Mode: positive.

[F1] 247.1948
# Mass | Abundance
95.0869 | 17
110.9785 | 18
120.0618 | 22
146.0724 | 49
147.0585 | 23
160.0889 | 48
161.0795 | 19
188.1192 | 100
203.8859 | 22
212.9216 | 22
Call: [M+H]+ of C14H22N4; best candidate, uncertain: Quinelorane, CCCN1CCCC2Cc3nc(N)ncc3CC21. Some main peaks are unassigned, so the spectrum may be mixed. It comes off at 0.7 min.

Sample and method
Mass spectrometer: maXis
Run type: standard
Extract: methanol
Dose: 10 µM
Title: NIH Pharmacologically Active Library
